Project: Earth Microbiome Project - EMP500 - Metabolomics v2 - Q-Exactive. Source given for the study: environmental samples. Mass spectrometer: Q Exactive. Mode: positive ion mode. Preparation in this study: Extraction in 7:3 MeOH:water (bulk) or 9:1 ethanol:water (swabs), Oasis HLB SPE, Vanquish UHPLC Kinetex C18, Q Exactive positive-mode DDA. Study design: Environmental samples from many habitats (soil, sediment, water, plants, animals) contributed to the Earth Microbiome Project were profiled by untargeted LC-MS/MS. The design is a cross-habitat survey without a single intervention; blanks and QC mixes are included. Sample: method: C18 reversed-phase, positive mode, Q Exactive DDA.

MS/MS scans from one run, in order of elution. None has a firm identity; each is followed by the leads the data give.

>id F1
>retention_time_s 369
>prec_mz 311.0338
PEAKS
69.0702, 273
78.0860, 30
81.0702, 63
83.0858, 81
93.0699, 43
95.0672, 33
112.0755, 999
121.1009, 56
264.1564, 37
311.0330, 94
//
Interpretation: Small ions: 83.0858 C6H11+, 81.0702 C6H9+, 69.0702 C5H9+. Ranked ion formulas (unconfirmed): C14H13Cl2N2O2+, score 0.33. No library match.

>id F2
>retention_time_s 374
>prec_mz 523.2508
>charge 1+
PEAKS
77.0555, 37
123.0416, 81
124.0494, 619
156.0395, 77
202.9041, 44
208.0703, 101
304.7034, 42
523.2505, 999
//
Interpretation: Ranked ion formulas (unconfirmed): C25H40NaO10+, score 0.39. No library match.

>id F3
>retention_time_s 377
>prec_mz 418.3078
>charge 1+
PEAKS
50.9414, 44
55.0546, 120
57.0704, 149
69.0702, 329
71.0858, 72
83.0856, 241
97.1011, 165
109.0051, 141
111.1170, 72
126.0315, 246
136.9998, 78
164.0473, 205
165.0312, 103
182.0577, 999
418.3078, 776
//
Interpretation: Ranked ion formulas (unconfirmed): C22H45NO4P+, score 0.55. If right, neutral C22H44NO4P, [M+H]+. If C22H45NO4P+: assigned ions: 182.0577 C5H13NO4P+, 165.0312 C5H10O4P+, 164.0473 C5H11NO3P+, 136.9998 C3H6O4P+, 126.0315 C2H9NO3P+, 111.1170 C8H15+, 109.0051 C2H6O3P+, 97.1011 C7H13+, 83.0856 C6H11+, 71.0858 C5H11+, 69.0702 C5H9+, 57.0704 C4H9+, 55.0546 C4H7+. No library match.

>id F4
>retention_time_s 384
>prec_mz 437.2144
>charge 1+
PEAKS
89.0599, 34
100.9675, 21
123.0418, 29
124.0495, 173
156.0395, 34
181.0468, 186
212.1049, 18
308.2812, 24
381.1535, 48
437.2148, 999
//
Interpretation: Tentative composition C21H34NaO8+. (p = 0.67).
Assigned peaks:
437.2148: C21H34NaO8+ precursor
181.0468: C7H10NaO4+
123.0418: C5H8NaO2+
89.0599: C4H9O2+

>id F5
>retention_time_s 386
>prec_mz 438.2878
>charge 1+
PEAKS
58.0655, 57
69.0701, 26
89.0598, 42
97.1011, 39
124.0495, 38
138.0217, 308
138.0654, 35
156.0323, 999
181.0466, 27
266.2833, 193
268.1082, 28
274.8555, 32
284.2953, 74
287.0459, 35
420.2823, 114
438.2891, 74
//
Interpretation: Ranked ion formulas (unconfirmed): C21H44NO6S+, score 0.62; C23H41N3O3P+, score 0.11. If C21H44NO6S+: fragment formulas: 284.2953 C18H38NO+, 266.2833 C18H36N+, 156.0323 C3H10NO4S+, 138.0217 C3H8NO3S+, 58.0655 C3H8N+. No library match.

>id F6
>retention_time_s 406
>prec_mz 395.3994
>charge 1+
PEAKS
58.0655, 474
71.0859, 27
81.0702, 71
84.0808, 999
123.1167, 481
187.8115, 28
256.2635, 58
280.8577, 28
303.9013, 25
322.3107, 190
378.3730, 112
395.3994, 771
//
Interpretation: [M+H]+ of C25H50N2O; probably N-(2,2,6,6-tetramethylpiperidin-4-yl)hexadecanamide, CCCCCCCCCCCCCCCC(=O)NC1CC(C)(C)NC(C)(C)C1 or a near isomer. (p = 0.71).
Structure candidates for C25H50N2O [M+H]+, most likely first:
0.71 N-(2,2,6,6-tetramethylpiperidin-4-yl)hexadecanamide, CCCCCCCCCCCCCCCC(=O)NC1CC(C)(C)NC(C)(C)C1
0.29 none of these
Assigned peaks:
395.3994: C25H51N2O+ precursor
378.3730: C25H48NO+ (loss of NH3)
322.3107: C21H40NO+ (loss of C4H11N)
256.2635: C16H34NO+
123.1167: C9H15+
84.0808: C5H10N+
81.0702: C6H9+
58.0655: C3H8N+

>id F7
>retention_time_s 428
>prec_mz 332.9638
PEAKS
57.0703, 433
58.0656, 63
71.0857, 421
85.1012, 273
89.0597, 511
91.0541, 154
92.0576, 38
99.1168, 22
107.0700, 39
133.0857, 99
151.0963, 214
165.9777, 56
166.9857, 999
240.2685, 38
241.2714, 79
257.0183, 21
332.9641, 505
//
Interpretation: Possibly a dimer of the ion at 166.9857. Small ions: 91.0541 C7H7+, 89.0597 C4H9O2+, 85.1012 C6H13+, 71.0857 C5H11+, 58.0656 C3H8N+, 57.0703 C4H9+. Formula: undetermined. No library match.

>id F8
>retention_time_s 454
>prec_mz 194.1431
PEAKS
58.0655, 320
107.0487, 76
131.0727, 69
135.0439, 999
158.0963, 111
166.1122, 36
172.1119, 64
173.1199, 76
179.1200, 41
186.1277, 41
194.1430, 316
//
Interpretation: Small ions: 58.0655 C3H8N+. Formula: undetermined. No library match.

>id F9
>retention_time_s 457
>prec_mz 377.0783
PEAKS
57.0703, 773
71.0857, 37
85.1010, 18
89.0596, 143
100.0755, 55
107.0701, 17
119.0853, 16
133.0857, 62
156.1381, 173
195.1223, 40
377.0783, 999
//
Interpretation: Small ions: 156.1381 C9H18NO+, 133.0857 C6H13O3+, 100.0755 C5H10NO+, 89.0596 C4H9O2+, 57.0703 C4H9+. Formula: undetermined. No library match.

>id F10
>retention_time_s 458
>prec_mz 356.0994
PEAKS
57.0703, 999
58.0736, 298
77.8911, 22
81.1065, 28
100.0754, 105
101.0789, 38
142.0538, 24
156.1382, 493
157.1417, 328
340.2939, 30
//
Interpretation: Small ions: 156.1382 C9H18NO+, 100.0754 C5H10NO+, 57.0703 C4H9+. Formula: undetermined. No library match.

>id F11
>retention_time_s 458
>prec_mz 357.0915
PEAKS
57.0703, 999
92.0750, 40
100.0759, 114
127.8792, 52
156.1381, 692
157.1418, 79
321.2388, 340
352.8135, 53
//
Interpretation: Small ions: 156.1381 C9H18NO+, 100.0759 C5H10NO+, 57.0703 C4H9+. Formula: undetermined. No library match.
